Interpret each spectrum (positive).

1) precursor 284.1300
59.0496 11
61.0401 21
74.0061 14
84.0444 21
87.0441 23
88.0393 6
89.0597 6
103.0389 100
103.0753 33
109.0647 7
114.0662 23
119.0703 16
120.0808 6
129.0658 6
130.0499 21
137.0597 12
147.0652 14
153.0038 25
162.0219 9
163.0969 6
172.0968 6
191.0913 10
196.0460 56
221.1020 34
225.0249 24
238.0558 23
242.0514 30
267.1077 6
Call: Fragments with one fitting formula: 172.0968 C8H14NO3+, 130.0499 C5H8NO3+, 120.0808 C8H10N+, 119.0703 C5H11O3+, 109.0647 C7H9O+, 103.0753 C5H11O2+, 103.0389 C4H7O3+, 89.0597 C4H9O2+, 88.0393 C3H6NO2+, 87.0441 C4H7O2+, 84.0444 C4H6NO+, 59.0496 C3H7O+. It comes off at 55 s.

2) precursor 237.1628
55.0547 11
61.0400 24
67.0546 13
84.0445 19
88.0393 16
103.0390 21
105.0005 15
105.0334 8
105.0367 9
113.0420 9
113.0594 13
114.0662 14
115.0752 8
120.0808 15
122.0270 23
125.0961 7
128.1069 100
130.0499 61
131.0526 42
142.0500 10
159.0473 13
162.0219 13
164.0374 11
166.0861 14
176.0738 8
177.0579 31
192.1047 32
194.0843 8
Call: Mass differences fit C2H7N to 192.1047. Fragments with one fitting formula: 67.0546 C5H7+, 55.0547 C4H7+. It comes off at 55 s.

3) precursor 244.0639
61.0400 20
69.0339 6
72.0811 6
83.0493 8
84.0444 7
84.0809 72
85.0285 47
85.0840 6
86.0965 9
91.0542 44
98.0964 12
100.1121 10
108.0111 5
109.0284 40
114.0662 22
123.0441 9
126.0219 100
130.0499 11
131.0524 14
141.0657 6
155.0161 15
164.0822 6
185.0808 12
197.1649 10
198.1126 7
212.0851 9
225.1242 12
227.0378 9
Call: Tentatively phenylacetyltaurine, O=C(Cc1ccccc1)NCCS(=O)(=O)O (C10H13NO4S, [M+H]+). It comes off at 56 s.
Ranked candidates for C10H13NO4S [M+H]+: phenylacetyltaurine, O=C(Cc1ccccc1)NCCS(=O)(=O)O: 0.56; something else: 0.44
Assigned peaks: 69.0339: C4H5O+; 72.0811: C4H10N+; 83.0493: C5H7O+; 84.0444: C4H6NO+; 84.0809: C5H10N+; 85.0285: C4H5O2+; 91.0542: C7H7+; 98.0964: C6H12N+; 108.0111: C2H6NO2S+; 109.0284: C6H5O2+; 123.0441: C7H7O2+; 126.0219: C2H8NO3S+; 130.0499: C5H8NO3+; 131.0524: C6H11OS+; 155.0161: C7H7O2S+; 185.0808: C9H13O4+; 227.0378: C10H11O4S+

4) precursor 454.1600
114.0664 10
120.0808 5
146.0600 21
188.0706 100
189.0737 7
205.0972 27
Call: Ranked ion formulas (unconfirmed): C23H24N3O7+ (score 0.73, explains 94%). If right, neutral C23H23N3O7, [M+H]+. Assuming C23H24N3O7+: assigned ions: 205.0972 C11H13N2O2+, 188.0706 C11H10NO2+, 146.0600 C9H8NO+, 120.0808 C8H10N+, 114.0664 C4H8N3O+. It comes off at 56 s.

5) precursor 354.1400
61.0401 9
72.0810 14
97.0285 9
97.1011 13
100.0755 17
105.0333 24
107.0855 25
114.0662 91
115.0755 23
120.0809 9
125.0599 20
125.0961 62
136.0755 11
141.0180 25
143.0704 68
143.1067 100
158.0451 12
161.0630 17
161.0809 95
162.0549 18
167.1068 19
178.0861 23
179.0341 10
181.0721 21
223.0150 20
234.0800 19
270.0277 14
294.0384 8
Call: Fragments with one fitting formula: 161.0809 C7H13O4+, 143.1067 C8H15O2+, 143.0704 C7H11O3+, 136.0755 C8H10NO+, 125.0961 C8H13O+, 125.0599 C7H9O2+, 120.0809 C8H10N+, 115.0755 C6H11O2+, 114.0662 C4H8N3O+, 107.0855 C8H11+, 100.0755 C5H10NO+, 97.1011 C7H13+, 97.0285 C5H5O2+, 72.0810 C4H10N+. Ranked ion formulas (unconfirmed): C14H20N5O6+ (score 0.29, explains 85%). It comes off at 56 s.

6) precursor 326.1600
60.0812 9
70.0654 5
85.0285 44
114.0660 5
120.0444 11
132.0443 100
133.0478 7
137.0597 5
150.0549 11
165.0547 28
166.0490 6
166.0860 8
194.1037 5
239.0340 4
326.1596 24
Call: C16H24NO6+; most likely C16H23NO6 as [M+H]+. No structure assigned. It comes off at 57 s.
Assigned peaks: 60.0812: C3H10N+; 70.0654: C4H8N+; 85.0285: C4H5O2+; 120.0444: C7H6NO+; 132.0443: C8H6NO+; 137.0597: C8H9O2+; 150.0549: C8H8NO2+; 165.0547: C9H9O3+; 166.0490: C8H8NO3+; 166.0860: C9H12NO2+; 326.1596: C16H24NO6+ precursor

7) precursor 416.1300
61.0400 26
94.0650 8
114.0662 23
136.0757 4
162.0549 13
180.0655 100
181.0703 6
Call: Ranked ion formulas (unconfirmed): C16H22N3O10+ (score 0.66, explains 96%). If right, neutral C16H21N3O10, [M+H]+. Assuming C16H22N3O10+: main product ions: 180.0655 C9H10NO3+, 162.0549 C9H8NO2+, 136.0757 C8H10NO+, 114.0662 C4H8N3O+, 94.0650 C6H8N+. It comes off at 57 s.

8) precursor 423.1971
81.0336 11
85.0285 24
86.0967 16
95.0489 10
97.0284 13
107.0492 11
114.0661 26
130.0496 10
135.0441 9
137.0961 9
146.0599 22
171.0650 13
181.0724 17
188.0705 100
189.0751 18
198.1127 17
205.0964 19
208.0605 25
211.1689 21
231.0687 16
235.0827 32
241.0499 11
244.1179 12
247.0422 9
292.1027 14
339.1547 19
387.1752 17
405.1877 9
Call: Mass differences fit 2 H2O to 387.1752. Fragments with one fitting formula: 137.0961 C9H13O+, 130.0496 C5H8NO3+, 114.0661 C4H8N3O+, 107.0492 C7H7O+, 97.0284 C5H5O2+, 95.0489 C6H7O+, 86.0967 C5H12N+, 85.0285 C4H5O2+, 81.0336 C5H5O+. It comes off at 57 s.

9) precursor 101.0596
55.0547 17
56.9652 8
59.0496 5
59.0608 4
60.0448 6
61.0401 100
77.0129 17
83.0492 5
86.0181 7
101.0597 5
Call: C5H9O2+; most likely C5H8O2 as [M+H]+. No structure assigned. Some main peaks are unassigned, so the spectrum may be mixed. It comes off at 58 s.

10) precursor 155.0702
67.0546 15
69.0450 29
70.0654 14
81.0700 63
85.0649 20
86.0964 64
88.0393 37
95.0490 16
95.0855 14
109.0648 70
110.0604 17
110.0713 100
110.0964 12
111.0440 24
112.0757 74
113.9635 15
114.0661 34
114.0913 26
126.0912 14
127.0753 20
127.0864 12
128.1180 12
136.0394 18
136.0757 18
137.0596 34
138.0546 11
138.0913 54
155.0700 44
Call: Mass differences fit H2O to 137.0596, CO to 127.0753, CH2O2 to 109.0648, C2H2O3 to 81.0700. Fragments with one fitting formula: 127.0753 C7H11O2+, 114.0661 C4H8N3O+, 111.0440 C6H7O2+, 110.0713 C5H8N3+, 110.0604 C6H8NO+, 109.0648 C7H9O+, 95.0855 C7H11+, 95.0490 C6H7O+, 88.0393 C3H6NO2+, 85.0649 C5H9O+, 81.0700 C6H9+, 67.0546 C5H7+. It comes off at 59 s.

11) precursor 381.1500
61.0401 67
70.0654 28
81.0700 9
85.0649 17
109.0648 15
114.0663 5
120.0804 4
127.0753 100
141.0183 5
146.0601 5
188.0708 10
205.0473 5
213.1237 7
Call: Ranked ion formulas (unconfirmed): C14H25N2O10+ (score 0.74, explains 87%). If right, neutral C14H24N2O10, [M+H]+. Assuming C14H25N2O10+: fragments: 213.1237 C10H17N2O3+, 188.0708 C11H10NO2+, 146.0601 C9H8NO+, 141.0183 C6H5O4+, 127.0753 C7H11O2+, 120.0804 C8H10N+, 109.0648 C7H9O+, 85.0649 C5H9O+, 81.0700 C6H9+, 70.0654 C4H8N+. It comes off at 59 s.

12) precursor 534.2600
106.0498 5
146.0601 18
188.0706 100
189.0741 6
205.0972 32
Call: Ranked ion formulas (unconfirmed): C30H36N3O6+ (score 0.11, explains 91%). It comes off at 61 s.

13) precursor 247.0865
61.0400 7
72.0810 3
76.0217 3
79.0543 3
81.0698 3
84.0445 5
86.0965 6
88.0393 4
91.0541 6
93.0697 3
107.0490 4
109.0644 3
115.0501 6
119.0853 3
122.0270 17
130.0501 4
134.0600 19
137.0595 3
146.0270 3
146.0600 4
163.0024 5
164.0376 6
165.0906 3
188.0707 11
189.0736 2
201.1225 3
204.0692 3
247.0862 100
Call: Best ion formula, uncertain: C16H11N2O+. Another ion of the same compound would help confirm this. It comes off at 61 s.

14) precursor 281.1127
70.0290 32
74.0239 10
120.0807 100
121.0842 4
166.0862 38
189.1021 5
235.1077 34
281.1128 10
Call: Tentatively beta-aspartyl-phenylalanine, NC(CC(=O)NC(Cc1ccccc1)C(=O)O)C(=O)O (C13H16N2O5, [M+H]+). It comes off at 61 s.
Ranked candidates for C13H16N2O5 [M+H]+: beta-aspartyl-phenylalanine, NC(CC(=O)NC(Cc1ccccc1)C(=O)O)C(=O)O: 0.62; Asp-Phe, NC(CC(=O)O)C(=O)NC(Cc1ccccc1)C(=O)O: 0.05; something else: 0.33
Assigned peaks: 70.0290: C3H4NO+; 74.0239: C2H4NO2+; 120.0807: C8H10N+; 166.0862: C9H12NO2+; 189.1021: C11H13N2O+; 235.1077: C12H15N2O3+; 281.1128: C13H17N2O5+ precursor

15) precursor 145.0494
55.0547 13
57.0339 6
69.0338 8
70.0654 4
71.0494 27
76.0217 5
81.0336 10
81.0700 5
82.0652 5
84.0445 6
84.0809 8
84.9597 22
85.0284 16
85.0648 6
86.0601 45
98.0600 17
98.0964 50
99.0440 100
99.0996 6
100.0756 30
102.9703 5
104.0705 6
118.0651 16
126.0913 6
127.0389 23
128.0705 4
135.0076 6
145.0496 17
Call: Composition C6H9O4+; not identified further. It comes off at 61 s.

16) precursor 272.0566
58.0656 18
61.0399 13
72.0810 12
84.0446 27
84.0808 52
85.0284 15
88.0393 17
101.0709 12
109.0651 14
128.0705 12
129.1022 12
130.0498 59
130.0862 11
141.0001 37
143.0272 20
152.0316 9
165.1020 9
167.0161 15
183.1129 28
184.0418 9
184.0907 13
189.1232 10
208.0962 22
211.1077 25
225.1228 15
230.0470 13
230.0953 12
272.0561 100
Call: C9H15NNaO5S+; most likely C9H15NO5S as [M+Na]+. No structure assigned. A better scan would help confirm this. It comes off at 62 s.
Assigned peaks: 58.0656: C3H8N+; 72.0810: C4H10N+; 84.0446: C4H6NO+; 84.0808: C5H10N+; 85.0284: C4H5O2+; 88.0393: C3H6NO2+; 109.0651: C7H9O+; 128.0705: C6H10NO2+; 130.0498: C5H8NO3+; 130.0862: C6H12NO2+; 141.0001: C6H5O2S+; 152.0316: C5H7NNaO3+; 167.0161: C8H7O2S+; 184.0418: C8H10NO2S+; 272.0561: C9H15NNaO5S+ precursor

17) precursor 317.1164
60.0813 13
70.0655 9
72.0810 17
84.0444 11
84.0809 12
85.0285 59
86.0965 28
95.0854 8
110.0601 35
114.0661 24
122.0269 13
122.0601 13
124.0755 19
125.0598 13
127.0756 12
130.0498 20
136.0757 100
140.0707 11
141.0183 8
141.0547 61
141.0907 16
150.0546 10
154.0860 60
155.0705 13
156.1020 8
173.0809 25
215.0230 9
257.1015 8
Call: Ranked ion formulas (unconfirmed): C13H21N2O5S+ (score 0.80, explains 95%). If right, neutral C13H20N2O5S, [M+H]+. Assuming C13H21N2O5S+: main product ions: 173.0809 C8H13O4+, 156.1020 C8H14NO2+, 155.0705 C8H11O3+, 154.0860 C8H12NO2+, 150.0546 C8H8NO2+, 141.0907 C8H13O2+, 141.0547 C7H9O3+, 141.0183 C6H5O4+, 140.0707 C7H10NO2+, 136.0757 C8H10NO+, 130.0498 C5H8NO3+, 127.0756 C7H11O2+, 125.0598 C7H9O2+, 124.0755 C7H10NO+, 122.0601 C7H8NO+, 122.0269 C3H8NO2S+, 110.0601 C6H8NO+, 95.0854 C7H11+, 86.0965 C5H12N+, 85.0285 C4H5O2+, 84.0809 C5H10N+, 84.0444 C4H6NO+, 72.0810 C4H10N+, 70.0655 C4H8N+, 60.0813 C3H10N+. It comes off at 62 s.

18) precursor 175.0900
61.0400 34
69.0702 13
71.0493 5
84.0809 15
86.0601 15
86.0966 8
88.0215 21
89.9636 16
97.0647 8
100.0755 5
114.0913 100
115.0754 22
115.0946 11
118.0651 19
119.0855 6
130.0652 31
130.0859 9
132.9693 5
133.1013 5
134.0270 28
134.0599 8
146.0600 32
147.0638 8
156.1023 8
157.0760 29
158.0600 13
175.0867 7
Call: Best ion formula, uncertain: C7H15N2OS+. It comes off at 62 s.

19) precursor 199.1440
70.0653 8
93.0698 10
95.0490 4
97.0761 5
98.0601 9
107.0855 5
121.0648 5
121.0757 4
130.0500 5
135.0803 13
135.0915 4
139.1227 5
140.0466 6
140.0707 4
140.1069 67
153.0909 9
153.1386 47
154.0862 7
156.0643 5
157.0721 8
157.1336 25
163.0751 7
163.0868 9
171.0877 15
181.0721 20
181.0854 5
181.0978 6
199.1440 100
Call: C10H19N2O2+; most likely C10H18N2O2 as [M+H]+. No structure assigned. It comes off at 62 s.
Assigned peaks: 70.0653: C4H8N+; 93.0698: C7H9+; 95.0490: C6H7O+; 97.0761: C5H9N2+; 98.0601: C5H8NO+; 107.0855: C8H11+; 121.0648: C8H9O+; 121.0757: C7H9N2+; 135.0803: C9H11O+; 135.0915: C8H11N2+; 139.1227: C8H15N2+; 140.0707: C7H10NO2+; 140.1069: C8H14NO+; 153.0909: C9H13O2+; 153.1386: C9H17N2+; 154.0862: C8H12NO2+; 157.1336: C8H17N2O+; 199.1440: C10H19N2O2+ precursor

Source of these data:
Organism or sample type: Homo sapiens
Acquired on: Q Exactive
Preparation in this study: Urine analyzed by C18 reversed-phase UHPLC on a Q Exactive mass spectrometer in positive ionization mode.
Run details: method: C18 RP-UHPLC positive mode, Q Exactive; clinical group: type 1 diabetes; material: urine
Study: SEED Grants - - Urine
Accession: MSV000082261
